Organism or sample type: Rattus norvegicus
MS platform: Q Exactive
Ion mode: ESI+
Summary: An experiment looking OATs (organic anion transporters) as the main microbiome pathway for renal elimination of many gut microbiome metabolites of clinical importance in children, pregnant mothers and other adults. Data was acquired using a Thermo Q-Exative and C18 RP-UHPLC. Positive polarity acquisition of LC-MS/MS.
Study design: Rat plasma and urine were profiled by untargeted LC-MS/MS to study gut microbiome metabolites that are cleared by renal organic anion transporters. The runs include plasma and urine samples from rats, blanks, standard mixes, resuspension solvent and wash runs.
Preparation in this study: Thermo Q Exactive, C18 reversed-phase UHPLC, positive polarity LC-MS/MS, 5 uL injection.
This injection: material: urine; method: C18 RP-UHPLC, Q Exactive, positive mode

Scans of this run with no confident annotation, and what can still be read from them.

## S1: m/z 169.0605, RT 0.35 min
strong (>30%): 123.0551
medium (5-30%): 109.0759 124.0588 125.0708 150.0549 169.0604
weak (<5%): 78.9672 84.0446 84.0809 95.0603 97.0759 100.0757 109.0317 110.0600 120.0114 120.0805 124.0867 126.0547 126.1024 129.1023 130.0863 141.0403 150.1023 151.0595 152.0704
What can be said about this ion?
Tentative composition C7H9N2O3+. Possibly formed in the source.
Peaks:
  97.0759: C5H9N2+ (loss of C2O3)
  123.0551: C6H7N2O+ (loss of CH2O2)
  125.0708: C6H9N2O+ (loss of CO2)
  169.0604: precursor

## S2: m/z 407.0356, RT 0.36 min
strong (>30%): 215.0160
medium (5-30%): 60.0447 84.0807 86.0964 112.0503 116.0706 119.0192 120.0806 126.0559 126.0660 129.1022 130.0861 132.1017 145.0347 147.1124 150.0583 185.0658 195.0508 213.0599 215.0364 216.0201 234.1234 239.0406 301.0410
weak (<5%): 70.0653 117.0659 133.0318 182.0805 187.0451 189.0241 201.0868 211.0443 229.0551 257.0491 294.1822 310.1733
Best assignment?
Fragments with one fitting formula: 147.1124 C6H15N2O2+, 132.1017 C6H14NO2+, 130.0861 C6H12NO2+, 129.1022 C6H13N2O+, 126.0660 C5H8N3O+, 120.0806 C8H10N+, 116.0706 C5H10NO2+, 112.0503 C4H6N3O+, 86.0964 C5H12N+, 84.0807 C5H10N+, 60.0447 C2H6NO+. Possible markers: 84.0807 (lysine or pipecolate immonium).

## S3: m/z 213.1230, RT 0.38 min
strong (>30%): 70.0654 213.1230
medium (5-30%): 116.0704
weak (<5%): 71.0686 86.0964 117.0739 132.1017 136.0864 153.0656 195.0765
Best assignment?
[M+H]+ of C10H16N2O3; probably Pro-Pro, O=C(O)C1CCCN1C(=O)C1CCCN1 or a near isomer.
Ranked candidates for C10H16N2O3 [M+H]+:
  0.74 Pro-Pro, O=C(O)C1CCCN1C(=O)C1CCCN1
  0.26 not listed
Peaks:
  70.0654: C4H8N+ (loss of C6H9NO3)
  116.0704: C5H10NO2+ (loss of C5H7NO)
  132.1017: C6H14NO2+ (loss of C4H3NO)
  213.1230: precursor

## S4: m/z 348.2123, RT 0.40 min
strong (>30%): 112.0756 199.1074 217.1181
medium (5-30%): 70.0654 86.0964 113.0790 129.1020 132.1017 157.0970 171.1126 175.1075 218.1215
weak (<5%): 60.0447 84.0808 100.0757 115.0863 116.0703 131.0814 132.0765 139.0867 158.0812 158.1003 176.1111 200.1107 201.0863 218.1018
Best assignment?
Fragments with one fitting formula: 171.1126 C8H15N2O2+, 157.0970 C7H13N2O2+, 132.1017 C6H14NO2+, 129.1020 C6H13N2O+, 112.0756 C6H10NO+, 86.0964 C5H12N+, 70.0654 C4H8N+. Possible markers: 70.0654 (proline immonium). Formula candidates: C15H30N3O6+ (86% of fragment height).

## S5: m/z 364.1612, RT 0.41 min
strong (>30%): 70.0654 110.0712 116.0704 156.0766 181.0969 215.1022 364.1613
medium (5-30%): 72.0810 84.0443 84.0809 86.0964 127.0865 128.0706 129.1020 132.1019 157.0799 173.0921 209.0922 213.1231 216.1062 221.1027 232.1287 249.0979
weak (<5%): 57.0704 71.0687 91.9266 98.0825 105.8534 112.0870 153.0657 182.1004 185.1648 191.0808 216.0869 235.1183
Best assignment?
Fragments with one fitting formula: 173.0921 C7H13N2O3+, 156.0766 C6H10N3O2+, 132.1019 C6H14NO2+, 129.1020 C6H13N2O+, 128.0706 C6H10NO2+, 127.0865 C6H11N2O+, 116.0704 C5H10NO2+, 110.0712 C5H8N3+, 86.0964 C5H12N+, 84.0809 C5H10N+, 84.0443 C4H6NO+, 72.0810 C4H10N+, 70.0654 C4H8N+. Possible markers: 110.0712 (histidine immonium), 86.0964 (leucine or isoleucine immonium), 84.0809 (lysine or pipecolate immonium). Formula candidates: C16H22N5O5+ (97% of fragment height).

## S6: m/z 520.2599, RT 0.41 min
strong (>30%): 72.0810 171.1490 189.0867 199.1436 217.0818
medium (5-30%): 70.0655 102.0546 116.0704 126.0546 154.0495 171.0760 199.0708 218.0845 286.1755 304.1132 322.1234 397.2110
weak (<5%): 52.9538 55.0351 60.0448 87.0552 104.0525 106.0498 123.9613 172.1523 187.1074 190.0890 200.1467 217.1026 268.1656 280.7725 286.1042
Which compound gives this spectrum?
Fragments with one fitting formula: 171.1490 C9H19N2O+, 171.0760 C7H11N2O3+, 154.0495 C7H8NO3+, 126.0546 C6H8NO2+, 116.0704 C5H10NO2+, 102.0546 C4H8NO2+, 72.0810 C4H10N+, 70.0655 C4H8N+.

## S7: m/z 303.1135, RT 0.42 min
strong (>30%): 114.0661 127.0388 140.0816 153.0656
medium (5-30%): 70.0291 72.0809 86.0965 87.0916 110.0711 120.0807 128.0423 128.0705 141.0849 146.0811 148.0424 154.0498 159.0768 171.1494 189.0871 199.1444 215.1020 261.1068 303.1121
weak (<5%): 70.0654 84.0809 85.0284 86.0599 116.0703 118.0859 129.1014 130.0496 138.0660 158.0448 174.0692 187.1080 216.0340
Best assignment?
Fragments with one fitting formula: 171.1494 C9H19N2O+, 159.0768 C6H11N2O3+, 154.0498 C7H8NO3+, 153.0656 C7H9N2O2+, 146.0811 C6H12NO3+, 140.0816 C6H10N3O+, 128.0705 C6H10NO2+, 120.0807 C8H10N+, 114.0661 C4H8N3O+, 110.0711 C5H8N3+, 87.0916 C4H11N2+, 86.0965 C5H12N+, 72.0809 C4H10N+, 70.0291 C3H4NO+. Possible markers: 120.0807 (phenylalanine immonium), 110.0711 (histidine immonium).

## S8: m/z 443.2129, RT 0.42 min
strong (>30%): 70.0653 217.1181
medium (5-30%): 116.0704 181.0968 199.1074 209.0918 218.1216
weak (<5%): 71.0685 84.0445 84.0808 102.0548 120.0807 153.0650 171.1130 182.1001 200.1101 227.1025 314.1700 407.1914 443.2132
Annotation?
Fragments with one fitting formula: 116.0704 C5H10NO2+, 70.0653 C4H8N+. Possible markers: 70.0653 (proline immonium). Formula candidates: C19H31N4O8+ (86% of fragment height).

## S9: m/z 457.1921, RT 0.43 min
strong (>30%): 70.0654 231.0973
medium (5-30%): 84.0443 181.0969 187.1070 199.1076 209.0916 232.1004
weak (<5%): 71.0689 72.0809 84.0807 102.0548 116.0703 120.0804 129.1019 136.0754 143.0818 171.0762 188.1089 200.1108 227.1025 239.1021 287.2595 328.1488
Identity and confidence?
Tentative composition C19H29N4O9+.
Ranked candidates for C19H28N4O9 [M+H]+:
  0.04 CC(O)C(NC(=O)C(CCC(=O)O)NC(=O)C1CCCN1C(=O)C1CCC(=O)N1)C(=O)O (in silico)
  0.04 O=C(O)CCC(NC(=O)C1CCCN1)C(=O)N1CCCC1C(=O)NC(CC(=O)O)C(=O)O (in silico)
  0.03 O=C(O)CCC(NC(=O)C1CCCN1)C(=O)NC(CC(=O)O)C(=O)N1CCCC1C(=O)O (in silico)
  0.89 not listed
Peaks:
  70.0654: C4H8N+
  84.0443: C4H6NO+
  102.0548: C4H8NO2+
  181.0969: C9H13N2O2+
  187.1070: C8H15N2O3+
  199.1076: C9H15N2O3+
  209.0916: C10H13N2O3+
  227.1025: C10H15N2O4+
  231.0973: C9H15N2O5+

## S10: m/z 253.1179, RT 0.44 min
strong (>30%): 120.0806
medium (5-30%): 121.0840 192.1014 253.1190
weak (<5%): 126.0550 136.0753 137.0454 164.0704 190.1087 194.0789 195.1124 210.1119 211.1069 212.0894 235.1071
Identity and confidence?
[M+H]+ of C12H16N2O4; a weak lead is H-Phe-Ser-OH, NC(Cc1ccccc1)C(=O)NC(CO)C(=O)O or something close to it.
Ranked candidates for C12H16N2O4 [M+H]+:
  0.58 H-Phe-Ser-OH, NC(Cc1ccccc1)C(=O)NC(CO)C(=O)O
  0.42 not listed
Peaks:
  120.0806: C8H10N+ (loss of C4H7NO4)
  192.1014: C11H14NO2+ (loss of CH3NO2)
  253.1190: precursor

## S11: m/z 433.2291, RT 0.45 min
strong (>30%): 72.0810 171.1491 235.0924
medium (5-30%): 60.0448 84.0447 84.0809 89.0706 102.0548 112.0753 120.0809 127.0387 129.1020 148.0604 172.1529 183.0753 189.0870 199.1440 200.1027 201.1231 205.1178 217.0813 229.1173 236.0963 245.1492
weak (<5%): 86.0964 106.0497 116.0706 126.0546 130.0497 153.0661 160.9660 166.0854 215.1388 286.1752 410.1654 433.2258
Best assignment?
C18H33N4O8+; most likely C18H32N4O8 as [M+H]+. No structure assigned.
Ranked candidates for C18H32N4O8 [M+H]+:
  0.08 CC(C)C(N)C(=O)NC(C(=O)NC(CO)C(=O)NC(CCC(=O)O)C(=O)O)C(C)C (in silico)
  0.06 CC(C)C(N)C(=O)NC(C(=O)NC(CCC(=O)O)C(=O)NC(CO)C(=O)O)C(C)C (in silico)
  0.86 not listed
Peaks:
  60.0448: C2H6NO+
  72.0810: C4H10N+
  84.0447: C4H6NO+
  84.0809: C5H10N+
  89.0706: C3H9N2O+
  102.0548: C4H8NO2+
  112.0753: C6H10NO+
  116.0706: C5H10NO2+
  120.0809: C8H10N+
  126.0546: C6H8NO2+
  127.0387: C6H7O3+
  129.1020: C6H13N2O+
  148.0604: C5H10NO4+
  153.0661: C7H9N2O2+
  171.1491: C9H19N2O+
  183.0753: C8H11N2O3+
  189.0870: C7H13N2O4+
  199.1440: C10H19N2O2+
  200.1027: C8H14N3O3+
  201.1231: C9H17N2O3+
  205.1178: C8H17N2O4+
  215.1388: C10H19N2O3+
  217.0813: C8H13N2O5+
  229.1173: C10H17N2O4+
  235.0924: C8H15N2O6+ (loss of C10H18N2O2)
  245.1492: C11H21N2O4+ (loss of C7H12N2O4)
  286.1752: C13H24N3O4+ (loss of C5H9NO4)
  433.2258: precursor

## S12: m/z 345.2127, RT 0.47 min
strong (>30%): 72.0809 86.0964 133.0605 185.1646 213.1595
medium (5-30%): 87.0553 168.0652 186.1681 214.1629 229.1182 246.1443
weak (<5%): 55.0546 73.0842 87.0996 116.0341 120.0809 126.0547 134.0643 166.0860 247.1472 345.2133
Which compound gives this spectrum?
C15H29N4O5+; most likely C15H28N4O5 as [M+H]+. No structure assigned.
Ranked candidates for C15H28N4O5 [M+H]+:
  0.21 Val-Leu-Asn, CC(C)CC(NC(=O)C(N)C(C)C)C(=O)NC(CC(N)=O)C(=O)O
  0.08 Val-Ile-Asn, CCC(C)C(NC(=O)C(N)C(C)C)C(=O)NC(CC(N)=O)C(=O)O
  0.71 not listed
Peaks:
  72.0809: C4H10N+
  86.0964: C5H12N+
  87.0553: C3H7N2O+
  126.0547: C6H8NO2+
  133.0605: C4H9N2O3+
  168.0652: C8H10NO3+ (loss of C7H19N3O2)
  185.1646: C10H21N2O+ (loss of C5H8N2O4)
  213.1595: C11H21N2O2+ (loss of C4H8N2O3)
  229.1182: C10H17N2O4+ (loss of C5H12N2O)
  246.1443: C10H20N3O4+ (loss of C5H9NO)
  345.2133: precursor

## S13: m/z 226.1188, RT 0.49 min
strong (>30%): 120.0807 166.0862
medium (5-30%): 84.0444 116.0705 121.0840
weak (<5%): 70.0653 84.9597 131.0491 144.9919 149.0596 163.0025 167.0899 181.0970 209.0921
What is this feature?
Tentative composition C10H16N3O3+.
Ranked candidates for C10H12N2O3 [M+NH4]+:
  0.13 N-carbamoylphenylalanine, NC(=O)NC(Cc1ccccc1)C(=O)O
  0.87 not listed
Peaks:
  70.0653: C4H8N+ (loss of C6H8N2O3)
  84.0444: C4H6NO+ (loss of C6H10N2O2)
  116.0705: C5H10NO2+ (loss of C5H6N2O)
  120.0807: C8H10N+ (loss of C2H6N2O3)
  166.0862: C9H12NO2+ (loss of CH4N2O)

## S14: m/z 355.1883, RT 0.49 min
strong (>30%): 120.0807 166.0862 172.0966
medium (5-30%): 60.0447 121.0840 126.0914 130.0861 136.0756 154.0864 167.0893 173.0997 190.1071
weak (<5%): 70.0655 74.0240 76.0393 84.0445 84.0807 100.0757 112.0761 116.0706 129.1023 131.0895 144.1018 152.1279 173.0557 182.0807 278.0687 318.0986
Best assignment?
Fragments with one fitting formula: 154.0864 C8H12NO2+, 136.0756 C8H10NO+, 130.0861 C6H12NO2+, 126.0914 C7H12NO+, 120.0807 C8H10N+, 60.0447 C2H6NO+. Possible markers: 120.0807 (phenylalanine immonium).

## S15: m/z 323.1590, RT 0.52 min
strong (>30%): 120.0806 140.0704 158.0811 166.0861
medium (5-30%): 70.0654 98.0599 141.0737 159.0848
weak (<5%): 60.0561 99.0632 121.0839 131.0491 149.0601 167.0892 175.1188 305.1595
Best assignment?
C16H23N2O5+; most likely C16H22N2O5 as [M+H]+. No structure assigned. Class: Carboxylic acids and derivatives.
Peaks:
  70.0654: C4H8N+
  98.0599: C5H8NO+
  120.0806: C8H10N+
  140.0704: C7H10NO2+ (loss of C9H13NO3)
  158.0811: C7H12NO3+ (loss of C9H11NO2)
  166.0861: C9H12NO2+ (loss of C7H11NO3)

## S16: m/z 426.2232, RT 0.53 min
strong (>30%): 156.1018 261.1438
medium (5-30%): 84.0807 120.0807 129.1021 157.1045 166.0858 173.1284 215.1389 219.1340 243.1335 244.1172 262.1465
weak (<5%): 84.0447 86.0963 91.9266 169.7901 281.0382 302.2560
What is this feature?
Tentative composition C20H32N3O7+.
Peaks:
  84.0807: C5H10N+
  86.0963: C5H12N+
  120.0807: C8H10N+
  129.1021: C6H13N2O+
  156.1018: C8H14NO2+
  166.0858: C9H12NO2+
  173.1284: C8H17N2O2+
  215.1389: C10H19N2O3+
  219.1340: C9H19N2O4+
  243.1335: C11H19N2O4+ (loss of C9H13NO3)
  244.1172: C11H18NO5+ (loss of C9H14N2O2)
  261.1438: C11H21N2O5+ (loss of C9H11NO2)
